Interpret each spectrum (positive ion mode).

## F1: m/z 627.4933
    81.0713 | 6
    83.0868 | 1
    93.0713 | 3
    95.0859 | 7 "C7H11+"
    107.0870 | 3
    109.1026 | 4
    121.1025 | 3
    123.1180 | 2
    135.1185 | 3
    147.1182 | 2
    165.0921 | 2
    243.2143 | 2
    261.2252 | 3
    305.1775 | 3
    313.2733 | 11 "C19H37O3+"
    314.2821 | 4
    331.1933 | 4
    335.2642 | 6
    336.2667 | 1
    347.1877 | 1
    348.1911 | 2
    349.1379 | 4
    349.1982 | 100 "C18H30NaO5+"
    350.2015 | 18
    351.1758 | 3
    351.2140 | 56 "C18H32NaO5+"
    373.2414 | 1
    627.4959 | 38 "precursor"
Annotation: Tentative composition C38H68NaO5+. RT = 6.7 min

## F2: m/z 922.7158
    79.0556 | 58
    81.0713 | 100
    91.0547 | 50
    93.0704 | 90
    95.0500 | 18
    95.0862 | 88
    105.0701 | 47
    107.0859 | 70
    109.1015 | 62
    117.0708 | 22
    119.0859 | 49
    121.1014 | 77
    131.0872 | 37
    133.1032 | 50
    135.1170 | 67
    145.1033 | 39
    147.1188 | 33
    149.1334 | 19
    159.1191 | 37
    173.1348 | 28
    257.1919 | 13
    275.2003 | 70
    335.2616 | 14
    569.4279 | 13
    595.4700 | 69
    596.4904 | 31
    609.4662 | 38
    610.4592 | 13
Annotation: Fragments with one fitting formula: 149.1334 C11H17+, 135.1170 C10H15+, 121.1014 C9H13+, 119.0859 C9H11+, 117.0708 C9H9+, 109.1015 C8H13+, 107.0859 C8H11+, 105.0701 C8H9+, 95.0862 C7H11+, 95.0500 C6H7O+, 93.0704 C7H9+, 91.0547 C7H7+. Possible markers: 91.0547 (benzyl or tropylium). RT = 6.7 min

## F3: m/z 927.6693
    79.0556 | 8
    81.0706 | 7 "C6H9+"
    91.0556 | 4
    93.0704 | 9 "C7H9+"
    95.0503 | 2
    95.0817 | 1
    95.0860 | 7 "C7H11+"
    97.0658 | 1
    105.0709 | 2
    107.0870 | 6
    109.1027 | 5
    119.0874 | 2
    121.1016 | 8 "C9H13+"
    131.0865 | 1
    133.1026 | 1
    137.0614 | 1
    235.0755 | 1
    315.1969 | 4 "C20H27O3+"
    330.8284 | 1
    333.1663 | 3 "C17H26NaO5+"
    333.2031 | 53 "C18H30NaO4+"
    334.2068 | 9
    335.2607 | 1
    447.3544 | 1
    649.4437 | 36 "C39H62NaO6+"
    650.4453 | 17
    651.4606 | 2
    927.6674 | 100 "precursor"
Annotation: Tentative composition C57H92NaO8+. RT = 6.8 min

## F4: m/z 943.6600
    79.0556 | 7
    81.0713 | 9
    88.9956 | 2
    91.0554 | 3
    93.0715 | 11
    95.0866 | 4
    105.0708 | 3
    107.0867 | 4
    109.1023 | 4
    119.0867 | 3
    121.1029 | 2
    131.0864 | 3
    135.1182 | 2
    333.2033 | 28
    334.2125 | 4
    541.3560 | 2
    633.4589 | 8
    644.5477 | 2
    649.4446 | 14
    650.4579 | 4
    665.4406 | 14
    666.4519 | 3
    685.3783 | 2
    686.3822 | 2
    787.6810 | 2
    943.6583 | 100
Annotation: Fragments with one fitting formula: 131.0864 C10H11+, 105.0708 C8H9+. RT = 6.8 min

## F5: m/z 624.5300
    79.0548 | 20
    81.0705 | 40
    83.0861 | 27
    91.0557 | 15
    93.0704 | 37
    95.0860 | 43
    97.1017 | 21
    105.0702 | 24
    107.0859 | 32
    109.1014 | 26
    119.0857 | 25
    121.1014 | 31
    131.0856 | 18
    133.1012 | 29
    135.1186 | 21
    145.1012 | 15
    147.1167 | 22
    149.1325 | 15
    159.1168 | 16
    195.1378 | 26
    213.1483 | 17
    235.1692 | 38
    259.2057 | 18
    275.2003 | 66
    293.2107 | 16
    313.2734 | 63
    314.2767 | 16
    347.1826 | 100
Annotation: Fragments with one fitting formula: 159.1168 C12H15+, 149.1325 C11H17+, 147.1167 C11H15+, 145.1012 C11H13+, 133.1012 C10H13+, 131.0856 C10H11+, 121.1014 C9H13+, 119.0857 C9H11+, 109.1014 C8H13+, 107.0859 C8H11+, 105.0702 C8H9+, 97.1017 C7H13+, 95.0860 C7H11+, 93.0704 C7H9+, 83.0861 C6H11+, 81.0705 C6H9+, 79.0548 C6H7+. RT = 6.8 min

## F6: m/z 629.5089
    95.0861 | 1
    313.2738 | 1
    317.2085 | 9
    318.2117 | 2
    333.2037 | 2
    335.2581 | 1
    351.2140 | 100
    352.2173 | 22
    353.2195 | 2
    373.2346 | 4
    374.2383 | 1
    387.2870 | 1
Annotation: Tentative formulas, best first: C35H69N2O7+ 0.43. RT = 6.9 min

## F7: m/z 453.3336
    187.0366 | 100 "C9H8NaO3+"
    188.0400 | 12
    205.0475 | 1
    413.2654 | 2
    437.4374 | 2
    453.3335 | 30 "precursor"
Annotation: Tentative composition C28H46NaO3+. Estimated probability 0.58. RT = 6.9 min.
Possible structures for C28H46O3 [M+Na]+ (probability): Cc1c(O)cc2c(c1C=O)OC(C)(CCCC(C)CCCC(C)CCCC(C)C)CC2 (0.11); Cc1cc(O)c(C=O)c2c1OC(C)(CCCC(C)CCCC(C)CCCC(C)C)CC2 (0.10); CC(=O)c1c(O)ccc2c1OC(C)(CCCC(C)CCCC(C)CCCC(C)C)CC2 (0.06); CC(=O)c1cc2c(cc1O)OC(C)(CCCC(C)CCCC(C)CCCC(C)C)CC2 (0.04); other (0.69)

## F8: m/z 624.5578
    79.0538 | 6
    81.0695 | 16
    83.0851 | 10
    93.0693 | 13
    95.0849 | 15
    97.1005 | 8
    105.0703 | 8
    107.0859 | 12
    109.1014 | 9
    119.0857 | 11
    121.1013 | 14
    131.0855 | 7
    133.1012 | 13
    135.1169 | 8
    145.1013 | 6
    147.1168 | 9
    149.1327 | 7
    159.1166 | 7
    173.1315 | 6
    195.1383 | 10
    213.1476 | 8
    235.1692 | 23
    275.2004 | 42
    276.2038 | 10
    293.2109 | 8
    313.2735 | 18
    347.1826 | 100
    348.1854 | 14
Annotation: Fragments with one fitting formula: 159.1166 C12H15+, 149.1327 C11H17+, 147.1168 C11H15+, 145.1013 C11H13+, 135.1169 C10H15+, 133.1012 C10H13+, 131.0855 C10H11+, 121.1013 C9H13+, 119.0857 C9H11+, 109.1014 C8H13+, 107.0859 C8H11+, 105.0703 C8H9+, 93.0693 C7H9+, 83.0851 C6H11+, 81.0695 C6H9+, 79.0538 C6H7+. RT = 6.9 min

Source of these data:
Source: Zea mays
Mass spectrometer: Q-Exactive
Run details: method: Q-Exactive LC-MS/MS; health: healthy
Title: 3D-Maize I
Repository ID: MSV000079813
